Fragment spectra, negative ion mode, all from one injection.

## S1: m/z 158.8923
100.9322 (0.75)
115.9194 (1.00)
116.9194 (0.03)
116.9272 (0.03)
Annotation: Reads as inorganic or metal-containing ion. The spectrum may be mixed. tR 1052 s. Collision energy 21.5.

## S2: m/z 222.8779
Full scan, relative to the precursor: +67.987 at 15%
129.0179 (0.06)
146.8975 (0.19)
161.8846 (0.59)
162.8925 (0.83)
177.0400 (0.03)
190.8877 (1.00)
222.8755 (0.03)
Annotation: Reads as inorganic or metal-containing ion. tR 1053 s. Collision energy 21.5.

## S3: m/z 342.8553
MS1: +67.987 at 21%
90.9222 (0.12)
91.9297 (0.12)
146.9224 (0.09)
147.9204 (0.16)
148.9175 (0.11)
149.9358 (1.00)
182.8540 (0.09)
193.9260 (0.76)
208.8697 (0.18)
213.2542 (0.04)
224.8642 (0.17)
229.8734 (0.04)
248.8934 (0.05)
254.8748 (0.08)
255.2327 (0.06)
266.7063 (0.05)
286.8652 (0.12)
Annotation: Reads as inorganic or metal-containing ion. tR 1053 s. Collision energy 21.5.

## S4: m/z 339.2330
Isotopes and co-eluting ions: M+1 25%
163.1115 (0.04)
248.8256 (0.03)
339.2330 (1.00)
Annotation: [M-H]- of C23H32O2, probably 2,2`-Methylenebis(6-tert-butyl-p-cresol), Cc1cc(Cc2cc(C)cc(C(C)(C)C)c2O)c(O)c(C(C)(C)C)c1. tR 1049 s. Collision energy 21.5.

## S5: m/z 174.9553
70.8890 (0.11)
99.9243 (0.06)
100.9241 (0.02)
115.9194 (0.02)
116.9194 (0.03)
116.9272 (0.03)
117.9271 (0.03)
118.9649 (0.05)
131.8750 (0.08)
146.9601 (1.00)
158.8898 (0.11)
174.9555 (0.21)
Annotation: Reads as inorganic or metal-containing ion. tR 1045 s. Collision energy 21.5.

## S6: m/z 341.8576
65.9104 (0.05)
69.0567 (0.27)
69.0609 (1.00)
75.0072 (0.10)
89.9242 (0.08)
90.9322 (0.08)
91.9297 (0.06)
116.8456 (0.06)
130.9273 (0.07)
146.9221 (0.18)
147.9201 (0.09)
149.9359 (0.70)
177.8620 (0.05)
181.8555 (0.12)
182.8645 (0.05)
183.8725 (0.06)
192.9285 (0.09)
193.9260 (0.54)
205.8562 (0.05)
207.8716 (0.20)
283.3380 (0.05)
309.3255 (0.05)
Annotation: Reads as inorganic or metal-containing ion. tR 1051 s. Collision energy 21.5.

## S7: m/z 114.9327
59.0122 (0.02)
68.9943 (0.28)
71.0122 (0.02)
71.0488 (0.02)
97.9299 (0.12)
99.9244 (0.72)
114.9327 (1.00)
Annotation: Reads as inorganic or metal-containing ion. A better scan would help confirm this. tR 1044 s. Collision energy 21.5.

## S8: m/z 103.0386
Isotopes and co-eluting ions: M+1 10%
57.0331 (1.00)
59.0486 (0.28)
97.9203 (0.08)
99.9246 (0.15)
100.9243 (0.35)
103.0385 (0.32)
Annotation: Losses from the precursor: CO2 to 59.0486, CH2O2 to 57.0331. tR 1045 s. Collision energy 21.5.

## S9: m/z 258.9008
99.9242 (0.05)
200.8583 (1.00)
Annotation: Reads as inorganic or metal-containing ion. A better scan would help confirm this. tR 1046 s. Collision energy 21.5.

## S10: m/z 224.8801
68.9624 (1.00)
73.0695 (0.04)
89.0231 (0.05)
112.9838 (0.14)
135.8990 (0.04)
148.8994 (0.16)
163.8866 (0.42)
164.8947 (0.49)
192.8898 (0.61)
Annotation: Reads as inorganic or metal-containing ion. tR 1043 s. Collision energy 21.5.

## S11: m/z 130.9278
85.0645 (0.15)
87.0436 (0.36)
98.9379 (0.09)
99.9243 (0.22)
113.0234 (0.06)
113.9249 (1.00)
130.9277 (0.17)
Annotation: Reads as inorganic or metal-containing ion. The spectrum may be mixed. tR 1050 s. Collision energy 21.5.

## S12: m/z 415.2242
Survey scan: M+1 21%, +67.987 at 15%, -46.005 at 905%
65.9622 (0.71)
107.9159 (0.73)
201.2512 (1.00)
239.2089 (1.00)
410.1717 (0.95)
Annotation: Best ion formula, uncertain: C23H31N2O5-. A better scan would help confirm this. Some main peaks are unassigned, so the spectrum may be mixed. tR 1052 s. Collision energy 21.5.

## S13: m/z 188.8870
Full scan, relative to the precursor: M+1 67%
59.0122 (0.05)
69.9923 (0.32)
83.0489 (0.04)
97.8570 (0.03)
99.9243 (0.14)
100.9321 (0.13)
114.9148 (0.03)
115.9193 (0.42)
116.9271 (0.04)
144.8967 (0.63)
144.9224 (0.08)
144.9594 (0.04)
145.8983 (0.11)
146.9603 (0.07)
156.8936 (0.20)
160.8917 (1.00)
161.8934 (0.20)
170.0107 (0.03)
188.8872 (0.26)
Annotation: Reads as inorganic or metal-containing ion. tR 1049 s. Collision energy 21.5.

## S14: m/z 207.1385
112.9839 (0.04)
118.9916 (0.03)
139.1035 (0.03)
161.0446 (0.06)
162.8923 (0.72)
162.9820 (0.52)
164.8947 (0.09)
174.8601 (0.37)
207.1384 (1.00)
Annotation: Reads as inorganic or metal-containing ion. The spectrum may be mixed. tR 1047 s. Collision energy 21.5.

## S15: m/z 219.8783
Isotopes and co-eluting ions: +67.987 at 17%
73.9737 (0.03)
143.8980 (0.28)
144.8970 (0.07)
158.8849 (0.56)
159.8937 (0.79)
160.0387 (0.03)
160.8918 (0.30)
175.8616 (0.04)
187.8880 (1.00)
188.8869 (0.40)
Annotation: Reads as inorganic or metal-containing ion. tR 1053 s. Collision energy 21.5.

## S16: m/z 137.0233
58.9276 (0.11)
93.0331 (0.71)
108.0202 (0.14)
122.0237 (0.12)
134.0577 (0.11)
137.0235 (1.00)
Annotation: Reads as inorganic or metal-containing ion. A better scan would help confirm this. The spectrum may be mixed. tR 1047 s. Collision energy 21.5.

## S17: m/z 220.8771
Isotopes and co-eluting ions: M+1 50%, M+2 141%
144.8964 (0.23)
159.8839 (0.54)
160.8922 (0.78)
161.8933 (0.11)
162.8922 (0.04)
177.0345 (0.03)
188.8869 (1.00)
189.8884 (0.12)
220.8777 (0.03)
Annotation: Reads as inorganic or metal-containing ion. tR 1053 s. Collision energy 21.5.

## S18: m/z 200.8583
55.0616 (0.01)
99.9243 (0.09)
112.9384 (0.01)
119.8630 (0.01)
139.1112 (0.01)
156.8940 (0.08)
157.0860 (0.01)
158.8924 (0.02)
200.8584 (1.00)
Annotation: Reads as inorganic or metal-containing ion. tR 1049 s. Collision energy 21.5.

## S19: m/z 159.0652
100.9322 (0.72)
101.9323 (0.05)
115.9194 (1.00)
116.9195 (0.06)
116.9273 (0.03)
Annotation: Reads as inorganic or metal-containing ion. The spectrum may be mixed. tR 1047 s. Collision energy 21.5.

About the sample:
Source: Solanum lycopersicum
MS platform: Thermo Q Exactive Plus Orbitrap
Preparation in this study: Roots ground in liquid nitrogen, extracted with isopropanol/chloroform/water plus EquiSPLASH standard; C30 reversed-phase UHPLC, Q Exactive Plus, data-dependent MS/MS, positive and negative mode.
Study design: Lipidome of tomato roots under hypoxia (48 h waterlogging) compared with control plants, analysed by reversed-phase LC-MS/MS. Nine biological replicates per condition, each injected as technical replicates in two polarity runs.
Method: C30 reversed phase, negative mode
Material: roots
Treatment: hypoxia (48 h waterlogging)
Strain: Moneymaker
Extract: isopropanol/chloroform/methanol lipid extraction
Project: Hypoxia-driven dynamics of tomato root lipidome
